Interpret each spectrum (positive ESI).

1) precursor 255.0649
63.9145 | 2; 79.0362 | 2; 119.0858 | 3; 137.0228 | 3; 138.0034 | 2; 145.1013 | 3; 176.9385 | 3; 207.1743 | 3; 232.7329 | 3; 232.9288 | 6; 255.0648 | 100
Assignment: Ion formula C15H11O4+; adduct and structure open. A better scan would help confirm this. tR 3.7 min.

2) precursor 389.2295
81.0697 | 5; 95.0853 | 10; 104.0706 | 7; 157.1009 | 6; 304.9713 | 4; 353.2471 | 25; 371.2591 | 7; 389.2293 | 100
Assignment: Tentative composition C21H34NaO5+. A better scan would help confirm this. tR 3.7 min.

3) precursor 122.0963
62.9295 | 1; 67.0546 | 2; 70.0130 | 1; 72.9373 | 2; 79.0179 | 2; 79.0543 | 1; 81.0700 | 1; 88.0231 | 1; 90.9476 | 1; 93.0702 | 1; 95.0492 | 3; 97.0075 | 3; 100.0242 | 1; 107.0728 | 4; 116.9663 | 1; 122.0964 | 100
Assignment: Ion formula C8H12N+; adduct and structure open. A better scan would help confirm this. tR 3.7 min.

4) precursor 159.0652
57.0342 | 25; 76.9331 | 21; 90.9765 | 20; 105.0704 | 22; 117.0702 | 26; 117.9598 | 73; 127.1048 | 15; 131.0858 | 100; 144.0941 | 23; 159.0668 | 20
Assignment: Tentative composition C7H11O4+. A better scan would help confirm this. tR 3.7 min.

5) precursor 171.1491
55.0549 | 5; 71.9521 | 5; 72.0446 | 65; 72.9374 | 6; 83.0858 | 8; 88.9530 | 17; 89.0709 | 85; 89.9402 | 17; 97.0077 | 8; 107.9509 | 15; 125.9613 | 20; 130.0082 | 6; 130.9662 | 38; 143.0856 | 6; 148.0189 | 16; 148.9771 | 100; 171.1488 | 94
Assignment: Tentative composition C9H19N2O+. tR 3.7 min.

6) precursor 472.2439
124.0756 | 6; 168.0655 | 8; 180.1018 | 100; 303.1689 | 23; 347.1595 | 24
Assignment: Low-mass fragments fit 168.0655 C8H10NO3+, 124.0756 C7H10NO+. tR 3.7 min.

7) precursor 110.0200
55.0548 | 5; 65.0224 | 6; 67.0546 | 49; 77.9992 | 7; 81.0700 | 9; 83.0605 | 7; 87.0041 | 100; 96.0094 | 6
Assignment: Reads as magnesium adduct ion (MgC2H4N3O+). A better scan would help confirm this. tR 3.8 min.

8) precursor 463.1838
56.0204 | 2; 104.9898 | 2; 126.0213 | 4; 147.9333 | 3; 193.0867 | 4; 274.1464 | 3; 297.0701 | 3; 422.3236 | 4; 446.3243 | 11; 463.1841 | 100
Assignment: Ion formula C24H28N2NaO6+; adduct and structure open. This ion alone may not settle the call. tR 3.8 min.

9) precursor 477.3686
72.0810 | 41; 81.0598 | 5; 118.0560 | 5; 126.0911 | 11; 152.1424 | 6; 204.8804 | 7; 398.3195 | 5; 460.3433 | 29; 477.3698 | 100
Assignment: C28H49N2O4+; most likely C28H48N2O4 as [M+H]+. No structure assigned. Likely class: Steroids and steroid derivatives. tR 3.8 min.
Fragment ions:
  72.0810 = C4H10N+
  126.0911 = C7H12NO+
  152.1424 = C10H18N+
  460.3433 = C28H46NO4+
  477.3698 = C28H49N2O4+ (precursor)
Structure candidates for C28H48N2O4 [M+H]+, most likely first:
  CC(CCC(=O)NCCCCN)C1CCC2C3C(=O)C(O)C4CC(O)CCC4(C)C3CCC12C (in silico), p=0.11
  CC(CCC(=O)NCCCCN)C1CCC2C3C(O)CC4CC(=O)CCC4(C)C3CC(O)C12C (in silico), p=0.05
  none of these, p=0.84

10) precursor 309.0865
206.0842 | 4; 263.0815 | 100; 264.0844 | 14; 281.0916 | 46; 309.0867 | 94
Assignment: Likely Flazin, O=C(O)c1cc2c([nH]c3ccccc32)c(-c2ccc(CO)o2)n1 (C17H12N2O4, [M+H]+). tR 3.8 min.
Fragment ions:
  263.0815 = C16H11N2O2+
  281.0916 = C16H13N2O3+
  309.0867 = C17H13N2O4+ (precursor)
Structure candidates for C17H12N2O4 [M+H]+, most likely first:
  Flazin, O=C(O)c1cc2c([nH]c3ccccc32)c(-c2ccc(CO)o2)n1, p=0.75
  none of these, p=0.25

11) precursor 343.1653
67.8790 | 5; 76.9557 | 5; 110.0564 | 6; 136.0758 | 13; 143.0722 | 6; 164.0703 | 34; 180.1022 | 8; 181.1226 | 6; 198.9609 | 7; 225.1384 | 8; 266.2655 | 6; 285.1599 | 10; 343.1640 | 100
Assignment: C19H23N2O4+; most likely C19H22N2O4 as [M+H]+. No structure assigned. tR 3.8 min.
Fragment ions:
  136.0758 = C8H10NO+
  143.0722 = C10H9N+•
  164.0703 = C9H10NO2+
  180.1022 = C10H14NO2+
  181.1226 = C11H17O2+
  225.1384 = C15H17N2+
  285.1599 = C17H21N2O2+
  343.1640 = C19H23N2O4+ (precursor)

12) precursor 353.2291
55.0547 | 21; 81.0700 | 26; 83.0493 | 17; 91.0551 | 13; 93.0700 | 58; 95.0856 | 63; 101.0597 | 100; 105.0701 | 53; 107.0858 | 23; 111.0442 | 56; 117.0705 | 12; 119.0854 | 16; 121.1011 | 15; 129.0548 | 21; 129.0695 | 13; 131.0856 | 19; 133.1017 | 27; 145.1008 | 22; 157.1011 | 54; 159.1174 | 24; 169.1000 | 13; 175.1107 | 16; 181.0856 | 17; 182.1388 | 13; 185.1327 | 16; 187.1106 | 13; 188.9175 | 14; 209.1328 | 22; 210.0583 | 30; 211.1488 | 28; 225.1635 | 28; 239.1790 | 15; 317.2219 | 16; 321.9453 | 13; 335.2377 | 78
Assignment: Low-mass fragments fit 159.1174 C12H15+, 157.1011 C12H13+, 145.1008 C11H13+, 133.1017 C10H13+, 131.0856 C10H11+, 129.0695 C10H9+, 129.0548 C6H9O3+, 121.1011 C9H13+, 119.0854 C9H11+, 111.0442 C6H7O2+, 107.0858 C8H11+, 105.0701 C8H9+, 101.0597 C5H9O2+, 95.0856 C7H11+, 93.0700 C7H9+, 83.0493 C5H7O+, 81.0700 C6H9+, 55.0547 C4H7+. tR 3.9 min.

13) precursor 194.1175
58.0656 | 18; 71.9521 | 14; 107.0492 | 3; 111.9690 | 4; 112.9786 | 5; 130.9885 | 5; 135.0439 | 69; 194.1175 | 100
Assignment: C11H16NO2+; most likely C11H16NO2 as [M]+. No structure assigned. tR 4.0 min.
Fragment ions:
  58.0656 = C3H8N+
  107.0492 = C7H7O+
  135.0439 = C8H7O2+
  194.1175 = C11H16NO2+ (precursor)
Structure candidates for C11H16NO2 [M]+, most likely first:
  (4-carboxyphenyl)methyl-trimethylazanium, C[N+](C)(C)Cc1ccc(C(=O)O)cc1, p=0.48
  (3-carboxyphenyl)methyl-trimethylazanium, C[N+](C)(C)Cc1cccc(C(=O)O)c1, p=0.03
  none of these, p=0.49

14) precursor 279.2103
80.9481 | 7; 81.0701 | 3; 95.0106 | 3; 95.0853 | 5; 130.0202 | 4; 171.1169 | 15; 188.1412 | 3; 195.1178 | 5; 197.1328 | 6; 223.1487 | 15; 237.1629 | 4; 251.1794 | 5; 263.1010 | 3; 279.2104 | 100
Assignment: Tentative composition C21H27+. tR 4.0 min.
Fragment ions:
  81.0701 = C6H9+
  95.0853 = C7H11+
  171.1169 = C13H15+
  197.1328 = C15H17+
  223.1487 = C17H19+
  237.1629 = C18H21+
  251.1794 = C19H23+
  279.2104 = C21H27+ (precursor)

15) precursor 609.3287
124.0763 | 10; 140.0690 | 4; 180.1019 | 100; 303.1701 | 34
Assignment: Tentative composition C33H45N4O7+. Likely class: Tetrapyrroles and derivatives. tR 4.2 min.
Fragment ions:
  124.0763 = C7H10NO+
  180.1019 = C10H14NO2+
  303.1701 = C17H23N2O3+

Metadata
Organism or sample type: Rattus
Acquired on: Q Exactive
Study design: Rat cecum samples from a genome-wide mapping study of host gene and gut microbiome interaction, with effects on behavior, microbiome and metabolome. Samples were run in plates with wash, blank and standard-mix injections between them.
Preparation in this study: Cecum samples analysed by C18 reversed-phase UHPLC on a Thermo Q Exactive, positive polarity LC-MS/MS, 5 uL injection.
Material: cecum
Method: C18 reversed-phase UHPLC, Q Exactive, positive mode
Project: SEED - Rat Cecum
MassIVE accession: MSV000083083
